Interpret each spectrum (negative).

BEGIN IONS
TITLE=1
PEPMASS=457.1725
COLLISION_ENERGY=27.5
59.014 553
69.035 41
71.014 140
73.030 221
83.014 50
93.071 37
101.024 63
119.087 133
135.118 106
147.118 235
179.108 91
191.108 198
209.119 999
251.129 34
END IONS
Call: Best ion formula, uncertain: C21H29O11-.
Fragment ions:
- 59.014 C2H3O2-
- 69.035 C4H5O-
- 71.014 C3H3O2-
- 73.030 C3H5O2-
- 83.014 C4H3O2-
- 101.024 C4H5O3-
- 119.087 C9H11-
- 135.118 C10H15-
- 147.118 C11H15-
- 179.108 C11H15O2-
- 191.108 C12H15O2-
- 209.119 C12H17O3-

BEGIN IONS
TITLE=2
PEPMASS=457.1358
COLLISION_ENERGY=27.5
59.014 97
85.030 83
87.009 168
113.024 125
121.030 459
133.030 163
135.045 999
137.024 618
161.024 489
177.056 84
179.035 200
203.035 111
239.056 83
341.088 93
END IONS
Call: Ion C20H25O12-, likely [M-H]- of C20H26O12; structure open.
Fragment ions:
- 59.014 C2H3O2-
- 85.030 C4H5O2-
- 87.009 C3H3O3-
- 113.024 C5H5O3-
- 121.030 C7H5O2-
- 133.030 C8H5O2-
- 135.045 C8H7O2-
- 137.024 C7H5O3-
- 161.024 C9H5O3-
- 177.056 C10H9O3-
- 179.035 C9H7O4-
- 203.035 C11H7O4-
- 239.056 C11H11O6-
- 341.088 C15H17O9-

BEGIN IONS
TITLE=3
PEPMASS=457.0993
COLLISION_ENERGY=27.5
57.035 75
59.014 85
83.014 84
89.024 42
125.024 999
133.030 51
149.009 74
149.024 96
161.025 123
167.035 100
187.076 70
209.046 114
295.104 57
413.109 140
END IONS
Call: Best ion formula, uncertain: C19H21O13-.
Fragment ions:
- 57.035 C3H5O-
- 59.014 C2H3O2-
- 83.014 C4H3O2-
- 89.024 C3H5O3-
- 125.024 C6H5O3-
- 133.030 C8H5O2-
- 149.009 C4H5O6-
- 149.024 C8H5O3-
- 161.025 C9H5O3-
- 167.035 C8H7O4-
- 187.076 C12H11O2-
- 209.046 C10H9O5-
- 413.109 C18H21O11-

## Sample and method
Study organism: Alsophila spinulosa
Mass spectrometer: Q Exactive
Study: Reference metabolome of Alsophila spinulosa, several tissues, redundant spectra removed
